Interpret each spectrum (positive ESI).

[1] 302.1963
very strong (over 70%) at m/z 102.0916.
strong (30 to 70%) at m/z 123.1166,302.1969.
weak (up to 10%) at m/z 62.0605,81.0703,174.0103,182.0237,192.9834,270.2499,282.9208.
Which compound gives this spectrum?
[M+H]+ of C15H27NO5; best candidate, uncertain: CC1(C)CC(OC(=O)CCC(=O)O)CC(C)(C)N1CCO. RT = 1.6 min.
Structure candidates for C15H27NO5 [M+H]+, most likely first: CC1(C)CC(OC(=O)CCC(=O)O)CC(C)(C)N1CCO, p=63%; CC1(C)CC(O)CC(C)(C)N1CCOC(=O)CCC(=O)O, p=5%; CCON1C(C)(C)CC(OC(=O)CCC(=O)O)CC1(C)C, p=4%; CC(O)N1C(C)(C)CC(OC(=O)CCC(=O)O)CC1(C)C, p=3%; other, p=25%
Annotated peaks: 62.0605 C2H8NO+; 81.0703 C6H9+; 102.0916 C5H12NO+; 123.1166 C9H15+; 302.1969 precursor

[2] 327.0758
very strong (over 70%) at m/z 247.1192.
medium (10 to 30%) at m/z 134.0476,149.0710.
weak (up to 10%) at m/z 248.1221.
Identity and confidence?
Tentative composition C12H15N4O5S+. RT = 1.5 min.
Annotated peaks: 134.0476 C7H6N2O+•; 149.0710 C8H9N2O+; 247.1192 C12H15N4O2+

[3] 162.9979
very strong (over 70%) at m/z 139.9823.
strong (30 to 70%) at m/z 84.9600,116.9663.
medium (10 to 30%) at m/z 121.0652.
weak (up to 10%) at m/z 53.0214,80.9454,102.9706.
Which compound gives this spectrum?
Reads as inorganic or metal-containing ion. RT = 1.6 min

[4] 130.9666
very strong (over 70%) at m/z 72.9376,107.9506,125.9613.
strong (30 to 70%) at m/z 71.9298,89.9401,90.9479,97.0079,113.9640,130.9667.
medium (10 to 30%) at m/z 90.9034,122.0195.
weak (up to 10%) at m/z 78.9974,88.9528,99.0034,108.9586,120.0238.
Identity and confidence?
Probably not a sample metabolite as such: iron adduct ion, FeC2H5NO2+. RT = 1.6 min

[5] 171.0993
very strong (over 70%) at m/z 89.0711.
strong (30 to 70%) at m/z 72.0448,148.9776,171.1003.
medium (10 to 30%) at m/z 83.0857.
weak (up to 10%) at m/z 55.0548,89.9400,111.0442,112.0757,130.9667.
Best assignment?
Tentative composition C7H16NaO3+. Another ion of the same compound would help confirm this. Much of the strong signal is not assigned to this ion. RT = 1.5 min

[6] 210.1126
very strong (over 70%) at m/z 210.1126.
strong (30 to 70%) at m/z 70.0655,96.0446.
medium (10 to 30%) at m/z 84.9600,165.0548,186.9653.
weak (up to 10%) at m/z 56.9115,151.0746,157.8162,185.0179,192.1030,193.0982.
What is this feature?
Tentative composition C11H16NO3+. RT = 1.4 min.
Annotated peaks: 70.0655 C4H8N+; 96.0446 C5H6NO+; 151.0746 C9H11O2+; 165.0548 C9H9O3+; 192.1030 C11H14NO2+; 210.1126 precursor

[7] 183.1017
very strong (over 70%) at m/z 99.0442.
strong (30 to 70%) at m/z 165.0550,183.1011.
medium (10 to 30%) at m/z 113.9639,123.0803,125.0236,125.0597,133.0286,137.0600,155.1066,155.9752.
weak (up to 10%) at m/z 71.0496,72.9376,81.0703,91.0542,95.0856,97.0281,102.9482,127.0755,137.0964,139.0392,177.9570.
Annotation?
Likely formula C10H14O3 ([M+H]+, ion C10H15O3+). RT = 1.4 min.
Annotated peaks: 71.0496 C4H7O+; 81.0703 C6H9+; 91.0542 C7H7+; 95.0856 C7H11+; 97.0281 C5H5O2+; 99.0442 C5H7O2+; 123.0803 C8H11O+; 125.0236 C6H5O3+; 125.0597 C7H9O2+; 127.0755 C7H11O2+; 137.0600 C8H9O2+; 137.0964 C9H13O+; 139.0392 C7H7O3+; 155.1066 C9H15O2+; 183.1011 precursor

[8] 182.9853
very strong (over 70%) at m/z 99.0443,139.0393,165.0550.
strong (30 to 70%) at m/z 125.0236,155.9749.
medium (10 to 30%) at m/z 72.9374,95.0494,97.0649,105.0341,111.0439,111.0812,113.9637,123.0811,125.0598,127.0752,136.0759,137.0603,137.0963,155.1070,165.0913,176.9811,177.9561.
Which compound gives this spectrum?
Reads as inorganic or metal-containing ion. This scan alone may not settle the call. RT = 1.5 min

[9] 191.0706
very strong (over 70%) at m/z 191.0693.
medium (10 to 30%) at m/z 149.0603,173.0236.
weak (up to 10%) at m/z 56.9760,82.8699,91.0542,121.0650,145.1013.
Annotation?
Tentative composition C11H11O3+. RT = 1.5 min

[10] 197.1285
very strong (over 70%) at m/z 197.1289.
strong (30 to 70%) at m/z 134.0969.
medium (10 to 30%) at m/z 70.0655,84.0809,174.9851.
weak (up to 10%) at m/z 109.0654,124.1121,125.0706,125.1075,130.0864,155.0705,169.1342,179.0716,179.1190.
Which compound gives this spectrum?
[M+H]+ of C10H16N2O2; best candidate, uncertain: alpha-Amino-1H-pyrrole-1-hexanoic acid, NC(CCCCn1cccc1)C(=O)O. RT = 1.5 min.
Structure candidates for C10H16N2O2 [M+H]+, most likely first: alpha-Amino-1H-pyrrole-1-hexanoic acid, NC(CCCCn1cccc1)C(=O)O, p=52%; Amyclenomycin, NC1C=CC(CCC(N)C(=O)O)C=C1, p=4%; other, p=44%
Annotated peaks: 70.0655 C4H8N+; 84.0809 C5H10N+; 109.0654 C7H9O+; 124.1121 C8H14N+; 125.0706 C6H9N2O+; 125.1075 C7H13N2+; 130.0864 C6H12NO2+; 134.0969 C9H12N+; 169.1342 C9H17N2O+; 179.1190 C10H15N2O+; 197.1289 precursor

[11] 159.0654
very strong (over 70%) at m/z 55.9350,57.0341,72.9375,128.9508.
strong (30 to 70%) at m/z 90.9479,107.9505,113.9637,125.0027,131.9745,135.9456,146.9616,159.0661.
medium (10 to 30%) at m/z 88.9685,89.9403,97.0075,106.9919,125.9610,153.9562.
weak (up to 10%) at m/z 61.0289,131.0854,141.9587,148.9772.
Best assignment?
Tentative composition C7H11O4+. This scan alone may not settle the call. Much of the strong signal is not assigned to this ion. RT = 1.3 min

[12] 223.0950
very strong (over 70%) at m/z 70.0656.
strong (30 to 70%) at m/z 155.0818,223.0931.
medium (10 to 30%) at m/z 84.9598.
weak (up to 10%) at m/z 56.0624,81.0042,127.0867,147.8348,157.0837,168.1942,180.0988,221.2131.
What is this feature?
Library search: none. No formula scored well. Fragments with one fitting formula: 155.0818 C7H11N2O2+, 127.0867 C6H11N2O+, 70.0656 C4H8N+. Commonly read as 70.0656 (proline immonium), though other structures fit. RT = 1.6 min

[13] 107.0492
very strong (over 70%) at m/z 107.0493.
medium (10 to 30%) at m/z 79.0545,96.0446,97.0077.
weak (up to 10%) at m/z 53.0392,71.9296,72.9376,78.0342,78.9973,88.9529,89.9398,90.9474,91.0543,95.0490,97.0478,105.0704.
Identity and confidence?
The ion is C7H7O+. RT = 1.6 min

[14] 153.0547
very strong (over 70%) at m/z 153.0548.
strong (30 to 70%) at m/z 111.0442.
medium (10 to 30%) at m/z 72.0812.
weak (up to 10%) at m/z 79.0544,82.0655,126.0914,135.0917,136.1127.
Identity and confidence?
[M+H]+ of C8H8O3; best candidate, uncertain: 3',4'-Dihydroxyacetophenone, CC(=O)c1ccc(O)c(O)c1. RT = 1.2 min.
Structure candidates for C8H8O3 [M+H]+, most likely first: 3',4'-Dihydroxyacetophenone, CC(=O)c1ccc(O)c(O)c1, p=51%; 3',5'-Dihydroxyacetophenone, CC(=O)c1cc(O)cc(O)c1, p=18%; 2',4'-dihydroxyacetophenone, CC(=O)c1ccc(O)cc1O, p=6%; 2',3'-Dihydroxyacetophenone, CC(=O)c1cccc(O)c1O, p=4%; other, p=21%
Annotated peaks: 79.0544 C6H7+; 111.0442 C6H7O2+; 153.0548 precursor

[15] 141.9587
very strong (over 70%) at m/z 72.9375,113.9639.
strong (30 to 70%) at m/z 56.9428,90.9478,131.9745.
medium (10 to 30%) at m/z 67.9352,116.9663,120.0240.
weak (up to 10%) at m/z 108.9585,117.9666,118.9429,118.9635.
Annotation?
Reads as inorganic or metal-containing ion. RT = 1.4 min

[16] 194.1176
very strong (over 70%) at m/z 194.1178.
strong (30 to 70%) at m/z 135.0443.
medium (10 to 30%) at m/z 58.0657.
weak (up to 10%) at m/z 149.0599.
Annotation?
[M]+ of C11H16NO2; best candidate, uncertain: (4-carboxyphenyl)methyl-trimethylazanium, C[N+](C)(C)Cc1ccc(C(=O)O)cc1. RT = 1.2 min.
Structure candidates for C11H16NO2 [M]+, most likely first: (4-carboxyphenyl)methyl-trimethylazanium, C[N+](C)(C)Cc1ccc(C(=O)O)cc1, p=57%; (3-carboxyphenyl)methyl-trimethylazanium, C[N+](C)(C)Cc1cccc(C(=O)O)c1, p=6%; other, p=37%
Annotated peaks: 58.0657 C3H8N+; 135.0443 C8H7O2+; 149.0599 C9H9O2+; 194.1178 precursor

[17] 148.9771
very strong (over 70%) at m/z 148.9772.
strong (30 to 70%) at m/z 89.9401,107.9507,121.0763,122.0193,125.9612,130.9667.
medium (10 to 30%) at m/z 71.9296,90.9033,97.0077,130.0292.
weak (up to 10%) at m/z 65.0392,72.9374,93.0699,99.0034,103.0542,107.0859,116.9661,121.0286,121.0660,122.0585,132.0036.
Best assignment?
Probably not a sample metabolite as such: iron adduct ion, FeC2H7NO3+. RT = 1.4 min

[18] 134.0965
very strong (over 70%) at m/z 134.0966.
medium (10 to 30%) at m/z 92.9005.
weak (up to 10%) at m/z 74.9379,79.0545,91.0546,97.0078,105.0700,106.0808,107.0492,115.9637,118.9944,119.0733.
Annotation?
The ion is C9H12N+. Possibly formed in the source. RT = 1.5 min

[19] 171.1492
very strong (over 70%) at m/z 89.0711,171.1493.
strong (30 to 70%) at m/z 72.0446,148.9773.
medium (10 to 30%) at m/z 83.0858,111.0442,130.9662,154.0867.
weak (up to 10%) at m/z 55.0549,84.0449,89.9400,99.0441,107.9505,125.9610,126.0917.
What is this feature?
[M+H]+ of C9H18N2O; best candidate, uncertain: 3-Cyclohexyl-1,1-dimethylurea, CN(C)C(=O)NC1CCCCC1. RT = 1.3 min.
Structure candidates for C9H18N2O [M+H]+, most likely first: 3-Cyclohexyl-1,1-dimethylurea, CN(C)C(=O)NC1CCCCC1, p=58%; other, p=42%
Annotated peaks: 55.0549 C4H7+; 72.0446 C3H6NO+; 83.0858 C6H11+; 84.0449 C4H6NO+; 89.0711 C3H9N2O+; 126.0917 C7H12NO+; 171.1493 precursor

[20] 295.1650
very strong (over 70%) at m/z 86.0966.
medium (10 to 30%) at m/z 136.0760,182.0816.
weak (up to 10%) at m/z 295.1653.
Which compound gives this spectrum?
Tentatively H-Leu-Tyr-OH, CC(C)CC(N)C(=O)NC(Cc1ccc(O)cc1)C(=O)O or a related isomer (C15H22N2O4, [M+H]+). RT = 1.4 min.
Structure candidates for C15H22N2O4 [M+H]+, most likely first: H-Leu-Tyr-OH, CC(C)CC(N)C(=O)NC(Cc1ccc(O)cc1)C(=O)O, p=65%; Ile-Tyr, CCC(C)C(N)C(=O)NC(Cc1ccc(O)cc1)C(=O)O, p=11%; other, p=24%
Annotated peaks: 86.0966 C5H12N+; 136.0760 C8H10NO+; 182.0816 C9H12NO3+; 295.1653 precursor

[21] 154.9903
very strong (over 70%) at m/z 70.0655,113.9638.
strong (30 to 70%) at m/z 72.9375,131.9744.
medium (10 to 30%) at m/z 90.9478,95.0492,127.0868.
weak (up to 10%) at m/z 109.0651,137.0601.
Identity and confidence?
Probably not a sample metabolite as such: iron adduct ion, FeC4H7N2O+. RT = 1.4 min

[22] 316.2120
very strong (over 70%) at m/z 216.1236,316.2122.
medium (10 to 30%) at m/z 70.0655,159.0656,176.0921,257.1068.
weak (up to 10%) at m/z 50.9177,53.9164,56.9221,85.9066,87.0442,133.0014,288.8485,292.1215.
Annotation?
Likely formula C16H29NO5 ([M+H]+, ion C16H30NO5+). RT = 1.5 min.
Structure candidates for C16H29NO5 [M+H]+, most likely first: C=C(CC(=O)OC)OOCCN1C(C)(C)CC(O)CC1(C)C, p=34%; COC(=O)CCC(=O)OCCN1C(C)(C)CC(O)CC1(C)C, p=14%; COC(=O)CCC(=O)OCCN1C(C)(C)CCC(O)C1(C)C, p=9%; CC(C)(C)OC(=O)N1CCC(OCCCC2(C)OCCO2)C1, p=3%; other, p=40%
Annotated peaks: 70.0655 C4H8N+; 87.0442 C4H7O2+; 159.0656 C7H11O4+; 176.0921 C7H14NO4+; 216.1236 C10H18NO4+; 316.2122 precursor

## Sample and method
Organism or sample type: Homo sapiens
MS platform: Q Exactive
This injection: extract: 80% methanol; material: saliva; time: 16:00 h
Title: SEED - Saliva Dataset
